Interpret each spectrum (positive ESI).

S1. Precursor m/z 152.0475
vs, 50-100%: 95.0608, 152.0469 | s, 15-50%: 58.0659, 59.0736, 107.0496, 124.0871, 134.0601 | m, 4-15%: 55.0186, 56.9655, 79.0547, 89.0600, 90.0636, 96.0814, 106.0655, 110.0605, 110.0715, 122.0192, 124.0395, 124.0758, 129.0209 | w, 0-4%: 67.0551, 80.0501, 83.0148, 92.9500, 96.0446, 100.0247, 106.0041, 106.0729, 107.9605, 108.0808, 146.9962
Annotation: Ion formula C6H11KNO+; adduct and structure open. This ion alone may not settle the call. Observed at 2.1 min.

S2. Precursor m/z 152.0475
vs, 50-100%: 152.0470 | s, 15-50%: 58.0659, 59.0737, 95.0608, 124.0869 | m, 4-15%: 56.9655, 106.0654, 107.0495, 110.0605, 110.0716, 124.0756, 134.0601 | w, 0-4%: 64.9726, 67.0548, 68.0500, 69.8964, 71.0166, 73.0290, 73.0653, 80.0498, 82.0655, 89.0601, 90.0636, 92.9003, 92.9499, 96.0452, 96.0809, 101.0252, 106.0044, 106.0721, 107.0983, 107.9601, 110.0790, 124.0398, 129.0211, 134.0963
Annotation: Ion formula C6H11KNO+; adduct and structure open. This ion alone may not settle the call. Observed at 1.3 min.

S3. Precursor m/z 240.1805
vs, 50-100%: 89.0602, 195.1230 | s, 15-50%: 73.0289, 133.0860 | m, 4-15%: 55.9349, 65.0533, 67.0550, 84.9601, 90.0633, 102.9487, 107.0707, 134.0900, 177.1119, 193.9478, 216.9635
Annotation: Tentatively 3,6,9,12-Tetraoxatetradecan-1-ol, CCOCCOCCOCCOCCO (C10H22O5, [M+NH4]+). (p = 0.68). Observed at 2.2 min.
Annotated peaks: m/z 67.0550 C5H7+; m/z 73.0289 C3H5O2+; m/z 89.0602 C4H9O2+; m/z 107.0707 C4H11O3+; m/z 177.1119 C8H17O4+ (loss of C2H9NO); m/z 195.1230 C8H19O5+ (loss of C2H7N)
Chance of each structure for C10H22O5 [M+NH4]+: 3,6,9,12-Tetraoxatetradecan-1-ol, CCOCCOCCOCCOCCO, p=0.68; something else, p=0.32

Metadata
MS platform: Q Exactive
Run type: pooled QC
Method: polar C18, positive mode, Q Exactive
Data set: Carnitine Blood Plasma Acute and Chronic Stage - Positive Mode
